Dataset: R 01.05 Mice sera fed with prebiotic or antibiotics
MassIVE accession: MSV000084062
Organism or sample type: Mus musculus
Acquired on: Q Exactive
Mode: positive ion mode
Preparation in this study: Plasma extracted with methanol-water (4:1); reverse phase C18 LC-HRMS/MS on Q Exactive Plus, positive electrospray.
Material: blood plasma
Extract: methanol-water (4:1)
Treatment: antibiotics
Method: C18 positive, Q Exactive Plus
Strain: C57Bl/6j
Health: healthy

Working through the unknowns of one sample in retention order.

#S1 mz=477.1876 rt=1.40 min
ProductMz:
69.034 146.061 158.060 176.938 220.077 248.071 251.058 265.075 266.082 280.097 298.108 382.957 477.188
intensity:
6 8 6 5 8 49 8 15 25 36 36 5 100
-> Formula candidates: C23H29N2O9+ (85% of fragment height). The first would be C23H28N2O9 as [M+H]+. Assuming C23H29N2O9+: assigned ions: 266.082 C16H12NO3+, 251.058 C12H11O6+, 248.071 C16H10NO2+, 220.077 C15H10NO+, 158.060 C10H8NO+, 146.061 C9H8NO+, 69.034 C4H5O+.

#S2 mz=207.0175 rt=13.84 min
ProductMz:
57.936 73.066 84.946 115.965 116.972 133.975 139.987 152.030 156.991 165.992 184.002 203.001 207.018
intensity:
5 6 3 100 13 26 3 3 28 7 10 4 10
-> Likely inorganic or metal-containing ion.

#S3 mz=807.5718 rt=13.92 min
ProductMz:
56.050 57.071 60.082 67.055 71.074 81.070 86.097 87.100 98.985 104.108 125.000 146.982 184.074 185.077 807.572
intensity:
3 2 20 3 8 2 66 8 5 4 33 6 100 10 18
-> Likely the lipid PC 38:6 (C46H80NO8P, [M+H]+). What was isolated is the M+1 isotope of that ion.

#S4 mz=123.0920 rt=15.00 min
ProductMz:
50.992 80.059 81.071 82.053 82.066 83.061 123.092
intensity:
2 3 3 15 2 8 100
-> Formula candidates: C7H11N2+ (75% of fragment height). The first would be C7H10N2 as [M+H]+. Assuming C7H11N2+: assigned ions: 83.061 C4H7N2+, 82.066 C5H8N+, 81.071 C6H9+.
